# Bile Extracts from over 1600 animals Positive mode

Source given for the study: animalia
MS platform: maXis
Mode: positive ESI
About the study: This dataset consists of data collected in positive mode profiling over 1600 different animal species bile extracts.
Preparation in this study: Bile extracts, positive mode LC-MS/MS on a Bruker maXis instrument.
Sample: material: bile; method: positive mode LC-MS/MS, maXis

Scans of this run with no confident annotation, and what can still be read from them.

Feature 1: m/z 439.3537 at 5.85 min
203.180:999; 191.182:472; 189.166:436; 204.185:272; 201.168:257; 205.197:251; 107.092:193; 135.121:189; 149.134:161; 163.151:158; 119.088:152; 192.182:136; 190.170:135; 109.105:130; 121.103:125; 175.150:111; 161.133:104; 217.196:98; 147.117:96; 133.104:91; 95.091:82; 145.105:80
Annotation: Composition C30H47O2+; not identified further. This scan alone may not settle the call. Confidence 0.98.
Fragment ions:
- m/z 217.196 C16H25+
- m/z 205.197 C15H25+
- m/z 203.180 C15H23+
- m/z 191.182 C14H23+
- m/z 189.166 C14H21+
- m/z 175.150 C13H19+
- m/z 161.133 C12H17+
- m/z 149.134 C11H17+
- m/z 147.117 C11H15+
- m/z 133.104 C10H13+
- m/z 121.103 C9H13+

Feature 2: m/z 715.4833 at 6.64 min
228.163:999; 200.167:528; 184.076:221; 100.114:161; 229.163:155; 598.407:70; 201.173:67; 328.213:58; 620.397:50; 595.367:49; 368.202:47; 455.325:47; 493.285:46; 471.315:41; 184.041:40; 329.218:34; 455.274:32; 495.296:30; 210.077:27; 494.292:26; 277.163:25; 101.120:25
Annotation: Ion formula probably C36H67N4O10+. Confidence 0.59.
Fragment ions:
- m/z 620.397 C33H54N3O8+
- m/z 598.407 C31H56N3O8+
- m/z 493.285 C21H41N4O9+
- m/z 200.167 C11H22NO2+
- m/z 184.076 C12H10NO+
- m/z 100.114 C6H14N+

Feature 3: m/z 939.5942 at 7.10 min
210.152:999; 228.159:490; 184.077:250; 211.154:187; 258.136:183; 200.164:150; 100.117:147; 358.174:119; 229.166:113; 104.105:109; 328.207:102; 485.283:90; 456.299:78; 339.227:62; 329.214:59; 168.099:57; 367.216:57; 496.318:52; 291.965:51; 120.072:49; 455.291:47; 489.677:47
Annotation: Ion formula probably C56H84NaO10+. Another ion of the same compound would help confirm this. Some main peaks are unassigned, so the spectrum may be mixed.

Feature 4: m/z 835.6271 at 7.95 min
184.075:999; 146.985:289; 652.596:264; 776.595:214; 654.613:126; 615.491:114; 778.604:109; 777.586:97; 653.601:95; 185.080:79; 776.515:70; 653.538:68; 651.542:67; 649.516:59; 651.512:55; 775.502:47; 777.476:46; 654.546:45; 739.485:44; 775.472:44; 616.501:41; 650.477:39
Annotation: Ion formula probably C48H88N2O7P+. Confidence 0.66.
Fragment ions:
- m/z 776.595 C46H83NO6P+
- m/z 146.985 C4H4O4P+

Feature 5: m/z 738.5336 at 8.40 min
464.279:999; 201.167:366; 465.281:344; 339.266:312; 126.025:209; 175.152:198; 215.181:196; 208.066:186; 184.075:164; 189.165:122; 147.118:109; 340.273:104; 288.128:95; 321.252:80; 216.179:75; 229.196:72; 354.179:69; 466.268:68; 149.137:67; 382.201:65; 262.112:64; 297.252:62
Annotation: Tentatively the lipid PC O-34:5 (C42H76NO7P, [M+H]+). This scan alone may not settle the call. Confidence 0.60.
Fragment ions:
- m/z 464.279 C22H43NO7P+
- m/z 229.196 C17H25+
- m/z 215.181 C16H23+
- m/z 201.167 C15H21+
- m/z 189.165 C14H21+
- m/z 147.118 C11H15+

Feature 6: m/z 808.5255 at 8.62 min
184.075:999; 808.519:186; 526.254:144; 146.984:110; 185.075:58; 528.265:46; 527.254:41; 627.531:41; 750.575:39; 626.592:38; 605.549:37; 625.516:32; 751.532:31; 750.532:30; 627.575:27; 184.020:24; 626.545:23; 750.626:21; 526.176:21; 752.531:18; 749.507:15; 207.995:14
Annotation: Ion formula probably C46H76NNaO7P+. Another ion of the same compound would help confirm this. Confidence 0.70.
